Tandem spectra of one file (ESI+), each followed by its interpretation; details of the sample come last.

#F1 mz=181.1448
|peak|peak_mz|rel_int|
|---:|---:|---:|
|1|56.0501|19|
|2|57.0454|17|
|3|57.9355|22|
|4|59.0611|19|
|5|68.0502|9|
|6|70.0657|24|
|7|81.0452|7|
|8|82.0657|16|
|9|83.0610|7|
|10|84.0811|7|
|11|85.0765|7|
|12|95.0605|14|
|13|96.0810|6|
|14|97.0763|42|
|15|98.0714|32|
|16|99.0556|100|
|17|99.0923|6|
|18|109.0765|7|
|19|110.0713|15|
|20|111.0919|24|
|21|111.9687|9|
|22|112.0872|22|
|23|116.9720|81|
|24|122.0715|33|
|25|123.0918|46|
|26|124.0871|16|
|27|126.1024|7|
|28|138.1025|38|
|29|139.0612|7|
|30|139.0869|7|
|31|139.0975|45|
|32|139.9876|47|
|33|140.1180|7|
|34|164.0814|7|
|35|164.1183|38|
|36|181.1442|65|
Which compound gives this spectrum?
Mass differences fit NH3 to 164.1183, C3H6 to 139.0975, C3H9N to 122.0715. Fragment formulas: 164.1183 C9H14N3+, 139.0975 C6H11N4+, 123.0918 C7H11N2+, 97.0763 C5H9N2+. Tentative composition C9H17N4+. RT = 10.5 min

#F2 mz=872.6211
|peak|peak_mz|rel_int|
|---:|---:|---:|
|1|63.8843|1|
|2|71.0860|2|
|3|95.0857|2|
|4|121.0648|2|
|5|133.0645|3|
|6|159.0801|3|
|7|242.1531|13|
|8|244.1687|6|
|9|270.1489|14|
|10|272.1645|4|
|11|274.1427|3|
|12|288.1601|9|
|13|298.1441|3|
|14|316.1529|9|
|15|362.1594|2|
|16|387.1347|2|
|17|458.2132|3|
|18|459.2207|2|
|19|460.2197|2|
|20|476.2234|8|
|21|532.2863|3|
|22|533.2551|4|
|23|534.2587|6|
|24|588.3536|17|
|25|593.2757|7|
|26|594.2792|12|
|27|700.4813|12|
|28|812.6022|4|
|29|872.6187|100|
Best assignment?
Mass differences fit C2H4O2 to 812.6022. Small ions: 95.0857 C7H11+, 71.0860 C5H11+. No formula scored well. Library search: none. RT = 10.5 min

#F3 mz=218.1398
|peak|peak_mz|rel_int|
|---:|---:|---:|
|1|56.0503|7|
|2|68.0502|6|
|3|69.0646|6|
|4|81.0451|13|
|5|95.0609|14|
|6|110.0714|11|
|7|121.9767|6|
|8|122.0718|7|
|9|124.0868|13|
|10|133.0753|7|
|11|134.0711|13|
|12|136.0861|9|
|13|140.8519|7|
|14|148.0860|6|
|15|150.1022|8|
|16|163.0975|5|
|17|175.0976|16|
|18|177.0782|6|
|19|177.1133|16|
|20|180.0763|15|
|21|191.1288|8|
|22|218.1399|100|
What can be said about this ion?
Mass differences fit HCN to 191.1288. Peaks explained: 175.0976 C9H11N4+, 134.0711 C7H8N3+, 124.0868 C6H10N3+, 95.0609 C5H7N2+. Tentative composition C11H16N5+. RT = 10.5 min

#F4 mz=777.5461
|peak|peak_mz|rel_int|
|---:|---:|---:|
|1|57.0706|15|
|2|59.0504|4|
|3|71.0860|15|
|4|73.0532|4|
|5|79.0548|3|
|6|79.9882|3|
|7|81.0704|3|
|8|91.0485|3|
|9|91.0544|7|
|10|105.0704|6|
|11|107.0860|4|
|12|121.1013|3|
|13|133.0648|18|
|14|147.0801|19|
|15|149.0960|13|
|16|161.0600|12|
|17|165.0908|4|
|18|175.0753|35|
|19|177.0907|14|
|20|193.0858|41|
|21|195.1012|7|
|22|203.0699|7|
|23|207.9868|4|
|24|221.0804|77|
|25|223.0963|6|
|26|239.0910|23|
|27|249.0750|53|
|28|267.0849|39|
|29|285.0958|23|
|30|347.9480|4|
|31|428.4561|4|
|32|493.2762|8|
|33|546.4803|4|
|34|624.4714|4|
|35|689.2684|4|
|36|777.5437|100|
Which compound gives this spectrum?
Small ions: 91.0544 C7H7+, 71.0860 C5H11+, 57.0706 C4H9+. No formula scored well. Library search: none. RT = 10.6 min

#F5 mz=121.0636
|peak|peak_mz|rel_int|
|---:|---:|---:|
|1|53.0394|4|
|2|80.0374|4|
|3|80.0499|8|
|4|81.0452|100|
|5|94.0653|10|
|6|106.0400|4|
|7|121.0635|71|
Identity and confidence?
Small ions: 81.0452 C4H5N2+, 80.0499 C5H6N+. No formula scored well. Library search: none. RT = 10.6 min

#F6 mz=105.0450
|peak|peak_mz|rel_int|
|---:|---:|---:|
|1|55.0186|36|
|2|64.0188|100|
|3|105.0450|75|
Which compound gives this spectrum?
Tentative composition C6H5N2+. A better scan would help confirm this. RT = 10.6 min

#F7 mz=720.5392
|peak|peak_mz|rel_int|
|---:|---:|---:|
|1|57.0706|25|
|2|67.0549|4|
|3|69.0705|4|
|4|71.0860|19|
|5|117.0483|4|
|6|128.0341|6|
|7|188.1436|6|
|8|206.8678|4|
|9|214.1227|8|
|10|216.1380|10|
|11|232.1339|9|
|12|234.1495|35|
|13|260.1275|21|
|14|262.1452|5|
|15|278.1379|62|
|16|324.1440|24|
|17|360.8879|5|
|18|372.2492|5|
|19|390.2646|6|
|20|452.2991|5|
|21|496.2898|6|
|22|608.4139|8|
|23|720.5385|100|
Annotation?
Small ions: 128.0341 C5H6NO3+, 71.0860 C5H11+, 57.0706 C4H9+. Ranked ion formulas (unconfirmed): C40H75NNaO8+ (score 0.13, explains 91%). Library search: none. RT = 10.6 min

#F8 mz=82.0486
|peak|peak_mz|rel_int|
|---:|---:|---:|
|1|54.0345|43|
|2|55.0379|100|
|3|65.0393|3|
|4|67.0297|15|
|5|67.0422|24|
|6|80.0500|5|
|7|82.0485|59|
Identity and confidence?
Mass differences fit HCN to 55.0379. No formula scored well. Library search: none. RT = 10.6 min

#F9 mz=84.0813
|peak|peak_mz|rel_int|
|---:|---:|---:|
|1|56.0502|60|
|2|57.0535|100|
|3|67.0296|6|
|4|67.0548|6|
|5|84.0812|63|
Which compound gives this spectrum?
Mass differences fit C2H4 to 56.0502. Fragment formulas: 67.0548 C5H7+, 56.0502 C3H6N+. Ion C5H10N+, likely [M+H]+ of C5H9N; structure open. RT = 10.7 min

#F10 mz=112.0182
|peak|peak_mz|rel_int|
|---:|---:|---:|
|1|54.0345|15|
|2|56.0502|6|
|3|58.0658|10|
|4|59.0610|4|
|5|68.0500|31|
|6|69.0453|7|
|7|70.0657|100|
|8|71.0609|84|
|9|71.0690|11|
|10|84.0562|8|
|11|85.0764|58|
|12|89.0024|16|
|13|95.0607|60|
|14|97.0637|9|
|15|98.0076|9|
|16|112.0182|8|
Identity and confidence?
No formula scored well. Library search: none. RT = 10.7 min

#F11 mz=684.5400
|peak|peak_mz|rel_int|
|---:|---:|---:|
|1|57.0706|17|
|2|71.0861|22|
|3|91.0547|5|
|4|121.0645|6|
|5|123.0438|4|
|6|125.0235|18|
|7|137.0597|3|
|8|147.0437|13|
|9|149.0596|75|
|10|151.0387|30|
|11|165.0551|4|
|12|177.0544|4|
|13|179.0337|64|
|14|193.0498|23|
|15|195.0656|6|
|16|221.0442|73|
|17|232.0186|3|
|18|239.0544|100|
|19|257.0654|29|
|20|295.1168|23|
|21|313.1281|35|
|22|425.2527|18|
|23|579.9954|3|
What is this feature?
Tentative composition C43H74NO3S+. This ion alone may not settle the call. RT = 10.7 min

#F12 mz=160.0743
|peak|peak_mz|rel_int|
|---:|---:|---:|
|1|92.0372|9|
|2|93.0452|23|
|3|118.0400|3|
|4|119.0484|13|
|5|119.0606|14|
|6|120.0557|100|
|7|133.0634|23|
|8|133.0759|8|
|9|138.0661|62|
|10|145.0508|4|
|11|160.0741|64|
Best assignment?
Mass differences fit HCN to 133.0634. Small ions: 120.0557 C6H6N3+, 119.0606 C7H7N2+, 93.0452 C5H5N2+. No formula scored well. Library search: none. RT = 10.7 min

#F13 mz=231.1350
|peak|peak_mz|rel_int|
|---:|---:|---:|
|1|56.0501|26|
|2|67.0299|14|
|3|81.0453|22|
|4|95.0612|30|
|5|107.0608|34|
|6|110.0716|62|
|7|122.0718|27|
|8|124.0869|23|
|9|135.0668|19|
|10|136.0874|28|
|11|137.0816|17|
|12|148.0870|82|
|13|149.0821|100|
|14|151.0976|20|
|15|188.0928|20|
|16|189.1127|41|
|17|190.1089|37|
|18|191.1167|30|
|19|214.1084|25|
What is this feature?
Mass differences fit NH3 to 214.1084. Ranked ion formulas (unconfirmed): C11H15N6+ (score 0.70, explains 90%). Under C11H15N6+: fragments: 149.0821 C7H9N4+, 148.0870 C8H10N3+, 110.0716 C5H8N3+. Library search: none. RT = 10.7 min

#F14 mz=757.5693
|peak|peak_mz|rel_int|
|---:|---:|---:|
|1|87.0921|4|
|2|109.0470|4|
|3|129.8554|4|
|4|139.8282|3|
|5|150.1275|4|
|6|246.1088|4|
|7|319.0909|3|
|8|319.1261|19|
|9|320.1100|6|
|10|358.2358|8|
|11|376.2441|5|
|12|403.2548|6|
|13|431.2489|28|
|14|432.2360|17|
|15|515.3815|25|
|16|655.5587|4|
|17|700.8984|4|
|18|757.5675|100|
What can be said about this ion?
Small ions: 150.1275 C10H16N+, 87.0921 C4H11N2+. No formula scored well. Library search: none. RT = 10.7 min

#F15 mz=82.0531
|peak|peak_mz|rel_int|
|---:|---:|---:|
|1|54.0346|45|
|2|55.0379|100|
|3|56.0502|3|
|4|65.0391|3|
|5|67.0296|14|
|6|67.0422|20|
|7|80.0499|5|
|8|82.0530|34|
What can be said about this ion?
Small ions: 67.0296 C3H3N2+, 54.0346 C3H4N+. No formula scored well. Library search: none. RT = 10.7 min

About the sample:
Acquired on: Q Exactive Plus
Material: backyard soil
State: OK
Setting: city: Oklahoma City
Method: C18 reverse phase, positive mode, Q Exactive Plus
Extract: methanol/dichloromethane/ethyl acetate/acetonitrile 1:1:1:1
Dataset: Universtiy of Oklahoma USA soils 2019
Accession: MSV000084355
